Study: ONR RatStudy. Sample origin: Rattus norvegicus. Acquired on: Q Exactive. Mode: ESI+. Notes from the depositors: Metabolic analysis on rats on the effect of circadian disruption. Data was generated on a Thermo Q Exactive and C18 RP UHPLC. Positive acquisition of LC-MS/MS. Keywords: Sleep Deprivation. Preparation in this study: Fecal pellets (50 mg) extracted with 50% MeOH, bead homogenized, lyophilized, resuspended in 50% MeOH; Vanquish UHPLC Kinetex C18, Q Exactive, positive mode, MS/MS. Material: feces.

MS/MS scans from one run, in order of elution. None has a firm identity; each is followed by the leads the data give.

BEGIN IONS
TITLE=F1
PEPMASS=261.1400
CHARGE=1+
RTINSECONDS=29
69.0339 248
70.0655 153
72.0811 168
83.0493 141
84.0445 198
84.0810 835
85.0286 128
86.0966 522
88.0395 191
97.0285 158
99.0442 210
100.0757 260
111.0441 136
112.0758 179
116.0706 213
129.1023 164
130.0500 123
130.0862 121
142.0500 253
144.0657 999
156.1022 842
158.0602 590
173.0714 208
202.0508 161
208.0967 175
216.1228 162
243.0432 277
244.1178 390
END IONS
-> Small ions: 116.0706 C5H10NO2+, 88.0395 C3H6NO2+, 86.0966 C5H12N+, 84.0810 C5H10N+, 84.0445 C4H6NO+, 72.0811 C4H10N+, 70.0655 C4H8N+.

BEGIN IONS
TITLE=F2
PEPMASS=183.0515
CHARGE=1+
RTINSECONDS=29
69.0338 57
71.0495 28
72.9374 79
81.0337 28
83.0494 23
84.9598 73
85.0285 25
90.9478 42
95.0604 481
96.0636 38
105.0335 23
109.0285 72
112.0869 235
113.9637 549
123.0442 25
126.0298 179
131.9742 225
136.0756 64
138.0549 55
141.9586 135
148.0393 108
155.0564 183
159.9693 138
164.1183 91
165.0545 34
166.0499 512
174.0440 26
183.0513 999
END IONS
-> Ion formula probably C6H7N4O3+.

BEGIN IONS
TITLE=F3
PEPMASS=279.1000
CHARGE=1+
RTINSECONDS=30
70.0655 127 C4H8N+
84.0446 94 C4H6NO+ loss of C9H9NO4
84.0809 60 C5H10N+ loss of C8H5NO5
88.0394 81 C3H6NO2+ loss of C10H9NO3
104.0529 107
113.0597 53 C6H9O2+ loss of C7H6N2O3
114.0551 73 C5H8NO2+ loss of C8H7NO3
122.0270 64
130.0500 150 C5H8NO3+ loss of C8H7NO2
130.0649 88 C9H8N+ loss of C4H7NO5
133.0318 98
146.0601 240 C9H8NO+ loss of C4H7NO4
149.0233 111 C8H5O3+ loss of C5H10N2O2
150.0584 175
157.0762 106 C10H9N2+ loss of C3H6O5
158.0602 999 C10H8NO+ loss of C3H7NO4
159.0644 214
173.0710 314 C10H9N2O+ loss of C3H6O4
174.0554 108 C10H8NO2+ loss of C3H7NO3
175.0867 134 C10H11N2O+ loss of C3H4O4
201.0666 95 C11H9N2O2+ loss of C2H6O3
202.0499 242 C11H8NO3+ loss of C2H7NO2
215.0818 136 C12H11N2O2+ loss of CH2O2 + H2O
217.0973 113 C12H13N2O2+ loss of CH2O3
219.0767 147 C11H11N2O3+ loss of C2H4O2
243.0758 52 C13H11N2O3+ loss of 2 H2O
261.0869 260 C13H13N2O4+ loss of H2O
279.0961 108 precursor
END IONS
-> C13H15N2O5+; most likely C13H14N2O5 as [M+H]+. No structure assigned.
Possible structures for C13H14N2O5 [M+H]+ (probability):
  CC(=O)NC(CC1(O)C(=O)Nc2ccccc21)C(=O)O (in silico) (15%)
  CC(=O)N1C(C(=O)O)CC2(O)c3ccccc3NC12O (5%)
  CC(=O)N1C(C(=O)O)CC2(O)c3cc(O)ccc3NC12 (4%)
  something else (76%)

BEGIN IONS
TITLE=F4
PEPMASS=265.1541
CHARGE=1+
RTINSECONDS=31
100.0757 246 C5H10NO+ loss of C9H11NO2
120.0808 999 C8H10N+ loss of C6H11NO3
121.0841 87
131.0491 30
149.0598 29
150.0774 51
166.0863 764 C9H12NO2+ loss of C5H9NO
167.0899 82
END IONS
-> [M+H]+ of C14H20N2O3; a weak lead is 2-(5-aminopentanoylamino)-3-phenylpropanoic acid, NCCCCC(=O)NC(Cc1ccccc1)C(=O)O or something close to it. Likely class: Carboxylic acids and derivatives.
Possible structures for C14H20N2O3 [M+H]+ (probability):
  2-(5-aminopentanoylamino)-3-phenylpropanoic acid, NCCCCC(=O)NC(Cc1ccccc1)C(=O)O (24%)
  2-(4-aminopentanoylamino)-3-phenylpropanoic acid, CC(N)CCC(=O)NC(Cc1ccccc1)C(=O)O (11%)
  2-[(4-amino-2-methylbutanoyl)amino]-3-phenylpropanoic acid, CC(CCN)C(=O)NC(Cc1ccccc1)C(=O)O (4%)
  something else (61%)

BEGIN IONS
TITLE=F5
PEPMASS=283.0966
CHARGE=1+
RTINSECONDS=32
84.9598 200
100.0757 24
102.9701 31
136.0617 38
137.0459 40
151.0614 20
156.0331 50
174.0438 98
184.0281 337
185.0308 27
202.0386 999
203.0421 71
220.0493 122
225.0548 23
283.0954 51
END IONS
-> Probably not a sample metabolite as such: calcium adduct ion, CaC11H19N2O4+.

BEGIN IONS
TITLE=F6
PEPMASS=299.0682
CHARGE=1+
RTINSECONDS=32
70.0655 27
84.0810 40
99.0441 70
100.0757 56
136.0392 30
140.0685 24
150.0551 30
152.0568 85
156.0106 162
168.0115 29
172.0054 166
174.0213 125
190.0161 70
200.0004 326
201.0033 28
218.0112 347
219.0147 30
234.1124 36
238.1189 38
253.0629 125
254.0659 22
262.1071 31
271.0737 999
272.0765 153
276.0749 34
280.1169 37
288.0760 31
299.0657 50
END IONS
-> Probably not a sample metabolite as such: iron adduct ion, FeC11H19N2O4+.

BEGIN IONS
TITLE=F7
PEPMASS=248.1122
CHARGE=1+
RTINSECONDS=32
56.0499 68 C3H6N+ loss of C11H12OS
70.0655 59 C4H8N+ loss of C10H10OS
72.0811 999 C4H10N+ loss of C10H8OS
84.0446 114 C4H6NO+ loss of C10H12S
84.0809 141 C5H10N+ loss of C9H8OS
85.0649 330 C5H9O+ loss of C9H9NS
100.0393 64
100.0756 138 C5H10NO+ loss of C9H8S
104.0528 132 C4H10NS+ loss of C10H8O
116.0706 123
118.0862 159
124.0869 60
128.0706 63
130.0323 74 C5H8NOS+ loss of C9H10
130.0498 90
148.0604 76
150.0582 219
161.0960 95 C11H13O+ loss of C3H5NS
164.0049 121
169.0860 68
180.0081 71
184.0428 143
184.0968 430
202.1074 155
207.9946 68
230.0485 137
230.1022 299
248.1129 69 precursor
END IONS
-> Ion formula probably C14H18NOS+.

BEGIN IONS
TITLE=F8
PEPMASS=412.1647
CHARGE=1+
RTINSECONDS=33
81.0448 39
84.0809 28
100.0757 69 C5H10NO+
112.0756 30
118.0863 29
120.0808 26
122.0712 999 C6H8N3+
123.0738 52
142.1226 83 C8H16NO+
159.1492 90 C8H19N2O+
166.0863 25
169.0858 62 C9H13O3+
249.1346 78 C12H17N4O2+ loss of C5H9NO3S
283.1216 98 C12H19N4O2S+ loss of C5H7NO3
313.0836 20
324.1489 28
412.1648 563 precursor
END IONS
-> Ion formula probably C17H26N5O5S+.
Possible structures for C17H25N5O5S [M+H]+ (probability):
  CC(=O)NC(CSC(CCO)=C(C)N(C=O)Cc1cnc(C)nc1N)C(=O)O (in silico) (14%)
  something else (86%)

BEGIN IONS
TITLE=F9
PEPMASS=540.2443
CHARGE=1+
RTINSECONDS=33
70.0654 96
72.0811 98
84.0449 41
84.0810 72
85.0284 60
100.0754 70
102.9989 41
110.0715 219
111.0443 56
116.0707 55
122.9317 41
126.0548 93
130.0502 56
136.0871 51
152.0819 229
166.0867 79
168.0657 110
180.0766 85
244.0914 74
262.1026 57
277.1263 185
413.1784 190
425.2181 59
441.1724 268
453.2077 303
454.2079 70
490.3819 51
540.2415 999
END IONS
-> Small ions: 130.0502 C5H8NO3+, 116.0707 C5H10NO2+, 85.0284 C4H5O2+, 84.0810 C5H10N+, 84.0449 C4H6NO+, 72.0811 C4H10N+, 70.0654 C4H8N+.

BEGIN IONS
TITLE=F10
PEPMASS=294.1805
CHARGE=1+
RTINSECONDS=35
60.0448 62 C2H6NO+
72.0810 682 C4H10N+
73.0843 28
84.0809 523 C5H10N+
85.0649 64 C5H9O+
85.0842 26
86.0964 52 C5H12N+
102.0912 25
107.0489 89 C7H7O+ loss of C8H17N3O2
112.1120 35
114.0662 42 C4H8N3O+ loss of C11H16O2
120.0807 172 C8H10N+ loss of C7H14N2O3
122.0270 24
122.0712 129 C6H8N3+ loss of C9H16O3
123.0790 383 C6H9N3+•
123.0916 157 C7H11N2+ loss of C8H13NO3
126.0912 206 C7H12NO+ loss of C8H12N2O2
130.0862 365 C6H12NO2+ loss of C9H12N2O
137.0947 47
149.0596 44 C9H9O2+ loss of C6H15N3O
172.0968 88 C8H14NO3+ loss of C7H10N2
188.0373 37
206.1175 999 C12H16NO2+ loss of C3H8N2O
207.1210 141
223.1442 143 C12H19N2O2+ loss of C3H5NO
277.1905 336
278.1936 75
294.1809 963 precursor
END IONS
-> C15H24N3O3+; most likely C15H23N3O3 as [M+H]+. No structure assigned. Likely class: Carboxylic acids and derivatives. This scan alone may not settle the call.
Possible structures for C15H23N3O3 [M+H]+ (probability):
  Lysylphenylalanine, NCCCCC(N)C(=O)NC(Cc1ccccc1)C(=O)O (38%)
  phenylalanyllysine, NCCCCC(NC(=O)C(N)Cc1ccccc1)C(=O)O (9%)
  something else (53%)

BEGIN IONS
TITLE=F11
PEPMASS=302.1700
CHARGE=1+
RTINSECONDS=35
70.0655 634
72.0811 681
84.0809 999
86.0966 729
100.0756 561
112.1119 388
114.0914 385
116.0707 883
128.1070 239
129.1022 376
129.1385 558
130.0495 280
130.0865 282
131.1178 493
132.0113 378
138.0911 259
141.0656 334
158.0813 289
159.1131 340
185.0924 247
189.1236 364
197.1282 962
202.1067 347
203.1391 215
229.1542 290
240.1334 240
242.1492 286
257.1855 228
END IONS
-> Candidate ion formulas, none certain: C13H24N3O5+ (score 0.21, explains 96%). Losses from the precursor: C2H4O2 to 242.1492. Small ions: 141.0656 C6H9N2O2+, 130.0495 C5H8NO3+, 129.1385 C7H17N2+, 116.0707 C5H10NO2+, 112.1119 C7H14N+, 86.0966 C5H12N+, 84.0809 C5H10N+, 72.0811 C4H10N+, 70.0655 C4H8N+.

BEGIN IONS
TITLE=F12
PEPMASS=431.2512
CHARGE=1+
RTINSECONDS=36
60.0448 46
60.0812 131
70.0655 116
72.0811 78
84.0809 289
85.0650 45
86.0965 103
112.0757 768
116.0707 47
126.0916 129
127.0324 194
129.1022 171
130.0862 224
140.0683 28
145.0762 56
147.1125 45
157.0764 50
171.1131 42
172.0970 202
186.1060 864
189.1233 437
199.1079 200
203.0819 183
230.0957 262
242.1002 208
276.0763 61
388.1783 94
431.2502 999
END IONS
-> Small ions: 147.1125 C6H15N2O2+, 116.0707 C5H10NO2+, 86.0965 C5H12N+, 84.0809 C5H10N+, 72.0811 C4H10N+, 70.0655 C4H8N+, 60.0812 C3H10N+, 60.0448 C2H6NO+.

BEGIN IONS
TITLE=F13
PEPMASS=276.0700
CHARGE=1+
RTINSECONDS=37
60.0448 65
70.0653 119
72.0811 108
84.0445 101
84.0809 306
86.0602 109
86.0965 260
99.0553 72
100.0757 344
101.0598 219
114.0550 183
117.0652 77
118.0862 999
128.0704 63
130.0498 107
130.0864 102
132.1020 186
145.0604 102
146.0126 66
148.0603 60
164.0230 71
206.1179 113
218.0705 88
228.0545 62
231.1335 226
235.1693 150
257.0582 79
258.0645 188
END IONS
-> Candidate ion formulas, none certain: C10H14NO8+ (score 0.13, explains 70%). Small ions: 145.0604 C5H9N2O3+, 130.0498 C5H8NO3+, 118.0862 C5H12NO2+, 117.0652 C4H9N2O2+, 114.0550 C5H8NO2+, 99.0553 C4H7N2O+, 86.0965 C5H12N+, 86.0602 C4H8NO+, 84.0809 C5H10N+, 84.0445 C4H6NO+, 72.0811 C4H10N+, 70.0653 C4H8N+, 60.0448 C2H6NO+.

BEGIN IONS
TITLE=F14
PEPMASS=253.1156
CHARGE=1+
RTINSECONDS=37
56.0500 9 C3H6N+ loss of C7H12NNaO4
69.0702 10 C5H9+ loss of C5H9N2NaO4
70.0655 37 C4H8N+ loss of C6H10NNaO4
71.0494 9 C4H7O+ loss of C6H11N2NaO3
72.0811 23 C4H10N+ loss of C6H8NNaO4
84.0444 13 C4H6NO+ loss of C6H12NNaO3
84.0809 45 C5H10N+ loss of C5H8NNaO4
86.0965 35 C5H12N+ loss of C5H6NNaO4
104.1071 27 C5H14NO+ loss of C5H4NNaO3
110.0711 13
112.0755 17 C6H10NO+ loss of C4H8NNaO3
120.0807 15 C8H10N+ loss of C2H8NNaO4
129.1021 12 C6H13N2O+ loss of C4H5NaO3
130.0861 9 C6H12NO2+ loss of C4H6NNaO2
166.0859 13 C9H12NO2+ loss of CH6NNaO2
167.1181 17 C9H15N2O+ loss of CH3NaO3
189.0069 10
192.0879 10
193.0979 27 C10H13N2O2+ loss of H5NaO2
194.1286 29
195.1127 187 C10H15N2O2+ loss of H3NaO2
207.0176 9
207.0772 9
208.0972 10
212.1395 40
230.9956 19
236.1402 10
253.1158 999 precursor
END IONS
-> [M+Na]+ of C10H18N2O4; best candidate, uncertain: N,N'-Diacetyl-lysine, CC(=O)NCCCCC(NC(C)=O)C(=O)O. Likely class: Carboxylic acids and derivatives. This ion alone may not settle the call.

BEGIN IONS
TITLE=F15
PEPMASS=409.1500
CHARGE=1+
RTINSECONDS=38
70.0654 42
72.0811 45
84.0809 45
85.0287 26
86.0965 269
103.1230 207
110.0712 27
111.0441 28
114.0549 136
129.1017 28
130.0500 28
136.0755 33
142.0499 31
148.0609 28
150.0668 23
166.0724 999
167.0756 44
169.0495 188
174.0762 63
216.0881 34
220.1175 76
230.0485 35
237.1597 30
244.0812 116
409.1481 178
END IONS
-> Candidate ion formulas, none certain: C13H25N6O7S+ (score 0.12, explains 100%). Small ions: 114.0549 C5H8NO2+, 103.1230 C5H15N2+, 86.0965 C5H12N+.
